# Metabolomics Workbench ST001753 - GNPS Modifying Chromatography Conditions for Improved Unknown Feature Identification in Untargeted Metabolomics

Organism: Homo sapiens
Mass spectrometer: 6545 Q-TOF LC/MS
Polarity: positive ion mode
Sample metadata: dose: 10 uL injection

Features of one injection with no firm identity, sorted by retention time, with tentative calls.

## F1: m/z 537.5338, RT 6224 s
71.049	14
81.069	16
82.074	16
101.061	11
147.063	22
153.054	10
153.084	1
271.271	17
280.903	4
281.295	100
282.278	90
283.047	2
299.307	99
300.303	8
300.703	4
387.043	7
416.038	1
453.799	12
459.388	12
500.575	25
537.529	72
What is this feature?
Formula candidates: C34H69N2O2+ (score 0.25, explains 49%). Small ions: 81.069 C6H9+.

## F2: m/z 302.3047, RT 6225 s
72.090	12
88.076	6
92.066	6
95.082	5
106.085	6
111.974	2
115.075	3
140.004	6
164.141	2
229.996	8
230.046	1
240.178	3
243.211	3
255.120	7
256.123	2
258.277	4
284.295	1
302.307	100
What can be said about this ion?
Best ion formula, uncertain: C18H40NO2+.

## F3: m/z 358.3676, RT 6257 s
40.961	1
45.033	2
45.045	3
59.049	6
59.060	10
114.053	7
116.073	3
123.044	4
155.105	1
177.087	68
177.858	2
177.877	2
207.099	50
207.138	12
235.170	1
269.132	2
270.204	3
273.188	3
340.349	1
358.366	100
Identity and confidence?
Small ions: 59.060 C2H7N2+, 59.049 C3H7O+.

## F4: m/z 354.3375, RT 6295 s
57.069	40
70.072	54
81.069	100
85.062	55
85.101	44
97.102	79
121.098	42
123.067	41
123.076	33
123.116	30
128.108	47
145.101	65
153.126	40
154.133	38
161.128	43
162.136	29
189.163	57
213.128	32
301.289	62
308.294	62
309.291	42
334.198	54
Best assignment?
Best ion formula, uncertain: C22H44NO2+.

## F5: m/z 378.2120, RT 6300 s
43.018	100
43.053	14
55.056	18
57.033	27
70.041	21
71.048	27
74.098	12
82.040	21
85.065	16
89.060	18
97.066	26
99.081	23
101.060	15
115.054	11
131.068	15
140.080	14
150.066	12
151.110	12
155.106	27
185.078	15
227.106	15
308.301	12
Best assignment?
Best ion formula, uncertain: C17H32NO8+. This spectrum alone may not be enough to confirm it. (p = 0.52).
Chance of each structure for C17H28O8 [M+NH4]+: C(OCC(COCC1CO1)(COCC1CO1)COCC1CO1)C1CO1 (14%) | other (86%)
Annotated peaks: m/z 43.018 C2H3O+ | m/z 43.053 C3H7+ | m/z 57.033 C3H5O+ | m/z 71.048 C4H7O+ | m/z 85.065 C5H9O+ | m/z 89.060 C4H9O2+ | m/z 97.066 C6H9O+ | m/z 99.081 C6H11O+ | m/z 101.060 C5H9O2+ | m/z 115.054 C9H7+ | m/z 155.106 C9H15O2+

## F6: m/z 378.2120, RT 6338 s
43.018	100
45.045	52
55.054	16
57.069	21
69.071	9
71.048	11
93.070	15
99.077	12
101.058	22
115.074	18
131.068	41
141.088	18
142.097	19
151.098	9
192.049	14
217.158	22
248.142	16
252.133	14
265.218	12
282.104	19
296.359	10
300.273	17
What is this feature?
Small ions: 93.070 C7H9+, 57.069 C4H9+, 55.054 C4H7+, 43.018 C2H3O+.

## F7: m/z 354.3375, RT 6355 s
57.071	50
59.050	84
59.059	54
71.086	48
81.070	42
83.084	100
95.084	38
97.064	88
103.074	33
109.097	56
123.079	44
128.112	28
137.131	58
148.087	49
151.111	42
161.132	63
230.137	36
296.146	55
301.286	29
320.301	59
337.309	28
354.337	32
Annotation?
Best ion formula, uncertain: C22H44NO2+.

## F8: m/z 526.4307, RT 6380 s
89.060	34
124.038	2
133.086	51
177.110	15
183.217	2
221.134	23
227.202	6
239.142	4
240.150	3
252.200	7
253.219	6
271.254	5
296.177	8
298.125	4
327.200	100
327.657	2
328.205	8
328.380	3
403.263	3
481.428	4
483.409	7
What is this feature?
Best ion formula, uncertain: C27H60NO8+. This spectrum alone may not be enough to confirm it. (p = 0.61).
Chance of each structure for C27H56O8 [M+NH4]+: CCCCCCCCCCCCCOCCOCCOCCOCCOCCOCCOCCO (10%) | CC(C)CCCCCCCCCCOCCOCCOCCOCCOCCOCCOCCO (7%) | other (83%)
Annotated peaks: m/z 327.200 C14H31O8+

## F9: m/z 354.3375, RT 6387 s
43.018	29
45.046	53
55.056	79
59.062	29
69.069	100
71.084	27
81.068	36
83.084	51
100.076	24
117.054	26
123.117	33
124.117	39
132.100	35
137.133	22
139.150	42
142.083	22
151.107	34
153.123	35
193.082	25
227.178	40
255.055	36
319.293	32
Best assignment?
Small ions: 137.133 C10H17+, 123.117 C9H15+, 117.054 C5H9O3+, 83.084 C6H11+, 69.069 C5H9+, 59.062 C2H7N2+, 43.018 C2H3O+.

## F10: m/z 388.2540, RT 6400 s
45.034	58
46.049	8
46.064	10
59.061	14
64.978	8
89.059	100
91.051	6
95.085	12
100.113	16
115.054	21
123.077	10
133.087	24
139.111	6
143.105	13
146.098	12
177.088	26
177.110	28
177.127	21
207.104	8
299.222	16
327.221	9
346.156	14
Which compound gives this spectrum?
Best ion formula, uncertain: C16H38NO9+. (p = 0.58).
Annotated peaks: m/z 45.034 C2H5O+ | m/z 89.059 C4H9O2+ | m/z 95.085 C7H11+ | m/z 115.054 C9H7+ | m/z 139.111 C9H15O+ | m/z 143.105 C8H15O2+ | m/z 177.127 C12H17O+

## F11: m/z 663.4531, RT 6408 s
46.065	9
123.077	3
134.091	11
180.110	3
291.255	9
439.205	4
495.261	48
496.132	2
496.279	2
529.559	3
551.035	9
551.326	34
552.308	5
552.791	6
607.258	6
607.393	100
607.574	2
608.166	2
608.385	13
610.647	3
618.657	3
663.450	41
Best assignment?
[M+H]+ of C42H63O4P, probably Tris(2,4-di-tert-butylphenyl)phosphate, CC(C)(C)c1ccc(OP(=O)(Oc2ccc(C(C)(C)C)cc2C(C)(C)C)Oc2ccc(C(C)(C)C)cc2C(C)(C)C)c(C(C)(C)C)c1. A better scan would help confirm this. (p = 0.72).
Chance of each structure for C42H63O4P [M+H]+: Tris(2,4-di-tert-butylphenyl)phosphate, CC(C)(C)c1ccc(OP(=O)(Oc2ccc(C(C)(C)C)cc2C(C)(C)C)Oc2ccc(C(C)(C)C)cc2C(C)(C)C)c(C(C)(C)C)c1 (72%) | other (28%)
Annotated peaks: m/z 551.326 C34H48O4P+ | m/z 607.393 C38H56O4P+ loss of C4H8 | m/z 663.450 precursor

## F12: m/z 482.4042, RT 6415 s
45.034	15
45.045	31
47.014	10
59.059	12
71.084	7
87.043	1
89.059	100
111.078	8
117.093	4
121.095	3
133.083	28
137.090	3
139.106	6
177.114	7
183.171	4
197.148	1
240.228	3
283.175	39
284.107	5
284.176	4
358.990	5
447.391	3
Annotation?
Small ions: 89.059 C4H9O2+, 59.059 C2H7N2+, 45.034 C2H5O+. Possible markers: 89.059 (polyethylene glycol unit).

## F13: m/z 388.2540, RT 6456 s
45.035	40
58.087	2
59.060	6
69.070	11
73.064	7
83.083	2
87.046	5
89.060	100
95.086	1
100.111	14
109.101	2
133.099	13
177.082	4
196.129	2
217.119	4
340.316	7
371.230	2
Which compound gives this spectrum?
[M+NH4]+ of C16H34O9, probably Octaethylene glycol, OCCOCCOCCOCCOCCOCCOCCOCCO. (p = 0.81).
Chance of each structure for C16H34O9 [M+NH4]+: Octaethylene glycol, OCCOCCOCCOCCOCCOCCOCCOCCO (81%) | other (19%)
Annotated peaks: m/z 45.035 C2H5O+ | m/z 69.070 C5H9+ | m/z 73.064 C4H9O+ | m/z 89.060 C4H9O2+

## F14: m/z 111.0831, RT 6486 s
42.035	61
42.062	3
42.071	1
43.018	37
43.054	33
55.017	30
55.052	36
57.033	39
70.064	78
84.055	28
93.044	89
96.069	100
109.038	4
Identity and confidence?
Unassigned.

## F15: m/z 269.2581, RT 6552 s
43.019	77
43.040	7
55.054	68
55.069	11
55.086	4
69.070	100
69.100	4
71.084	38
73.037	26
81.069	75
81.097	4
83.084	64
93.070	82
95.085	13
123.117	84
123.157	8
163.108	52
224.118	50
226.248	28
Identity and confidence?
Best ion formula, uncertain: C16H33N2O+. (p = 0.64).
Annotated peaks: m/z 55.054 C4H7+ | m/z 69.070 C5H9+ | m/z 71.084 C5H11+ | m/z 81.069 C6H9+ | m/z 83.084 C6H11+ | m/z 93.070 C7H9+ | m/z 95.085 C7H11+ | m/z 123.117 C9H15+

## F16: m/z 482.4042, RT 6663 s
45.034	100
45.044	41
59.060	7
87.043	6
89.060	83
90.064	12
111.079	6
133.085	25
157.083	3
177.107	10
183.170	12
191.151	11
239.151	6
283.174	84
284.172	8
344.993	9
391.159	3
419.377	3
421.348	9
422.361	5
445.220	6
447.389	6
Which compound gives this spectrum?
C25H56NO7+; most likely C25H52O7 as [M+NH4]+. No structure assigned. Class: Organooxygen compounds. (p = 0.81).
Chance of each structure for C25H52O7 [M+NH4]+: CCCCCCCCCCCCCOCCOCCOCCOCCOCCOCCO (12%) | CCCCCCCCCCCC(C)OCCOCCOCCOCCOCCOCCO (in silico) (7%) | other (81%)
Annotated peaks: m/z 45.034 C2H5O+ | m/z 87.043 C4H7O2+ | m/z 111.079 C7H11O+ | m/z 283.174 C12H27O7+ | m/z 284.172 C11H26NO7+

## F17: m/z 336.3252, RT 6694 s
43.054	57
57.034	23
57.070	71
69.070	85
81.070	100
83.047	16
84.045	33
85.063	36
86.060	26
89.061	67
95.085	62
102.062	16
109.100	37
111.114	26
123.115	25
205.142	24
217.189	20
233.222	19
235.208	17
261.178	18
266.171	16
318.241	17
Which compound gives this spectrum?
Best ion formula, uncertain: C22H42NO+. (p = 0.61).
Annotated peaks: m/z 43.054 C3H7+ | m/z 57.034 C3H5O+ | m/z 57.070 C4H9+ | m/z 69.070 C5H9+ | m/z 81.070 C6H9+ | m/z 84.045 C4H6NO+ | m/z 86.060 C4H8NO+ | m/z 95.085 C7H11+

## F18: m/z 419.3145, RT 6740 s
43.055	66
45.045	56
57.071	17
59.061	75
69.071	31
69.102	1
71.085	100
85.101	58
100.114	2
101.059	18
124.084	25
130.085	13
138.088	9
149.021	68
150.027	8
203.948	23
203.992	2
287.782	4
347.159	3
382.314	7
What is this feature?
Best ion formula, uncertain: C26H43O4+. A better scan would help confirm this.

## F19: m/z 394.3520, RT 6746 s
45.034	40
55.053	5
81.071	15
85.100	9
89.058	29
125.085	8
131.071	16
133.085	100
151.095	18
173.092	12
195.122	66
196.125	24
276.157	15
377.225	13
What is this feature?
Best ion formula, uncertain: C21H48NO5+. (p = 0.53).
Chance of each structure for C21H44O5 [M+NH4]+: 2-[2-[2-(2-tridecoxyethoxy)ethoxy]ethoxy]ethanol, CCCCCCCCCCCCCOCCOCCOCCOCCO (45%) | other (55%)
Annotated peaks: m/z 45.034 C2H5O+ | m/z 55.053 C4H7+ | m/z 81.071 C6H9+ | m/z 85.100 C6H13+ | m/z 131.071 C6H11O3+ | m/z 151.095 C6H15O4+ | m/z 195.122 C8H19O5+

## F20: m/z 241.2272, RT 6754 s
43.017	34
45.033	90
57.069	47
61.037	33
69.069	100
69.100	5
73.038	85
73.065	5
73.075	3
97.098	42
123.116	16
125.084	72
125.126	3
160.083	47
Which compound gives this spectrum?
Small ions: 69.069 C5H9+, 45.033 C2H5O+, 43.017 C2H3O+.

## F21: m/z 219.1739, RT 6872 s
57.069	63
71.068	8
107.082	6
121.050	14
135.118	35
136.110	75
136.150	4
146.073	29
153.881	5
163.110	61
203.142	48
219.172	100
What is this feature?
C15H23O+; most likely C15H22O as [M+H]+. No structure assigned. (p = 0.73).
Annotated peaks: m/z 57.069 C4H9+ | m/z 135.118 C10H15+ loss of C5H8O | m/z 163.110 C11H15O+ loss of C4H8 | m/z 203.142 C14H19O+ loss of CH4 | m/z 219.172 precursor

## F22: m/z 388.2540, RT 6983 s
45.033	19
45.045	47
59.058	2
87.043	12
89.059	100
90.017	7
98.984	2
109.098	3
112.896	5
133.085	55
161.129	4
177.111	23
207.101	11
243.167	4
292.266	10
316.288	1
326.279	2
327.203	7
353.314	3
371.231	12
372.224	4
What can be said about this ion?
Likely Octaethylene glycol, OCCOCCOCCOCCOCCOCCOCCOCCO or a close isomer (C16H34O9, [M+NH4]+). Class: Organooxygen compounds. (p = 0.87).
Chance of each structure for C16H34O9 [M+NH4]+: Octaethylene glycol, OCCOCCOCCOCCOCCOCCOCCOCCO (42%) | other (58%)
Annotated peaks: m/z 45.033 C2H5O+ | m/z 87.043 C4H7O2+ | m/z 89.059 C4H9O2+ | m/z 133.085 C6H13O3+ | m/z 177.111 C8H17O4+ | m/z 207.101 C12H15O3+ | m/z 327.203 C14H31O8+ loss of C2H7NO | m/z 372.224 C15H34NO9+ loss of CH4
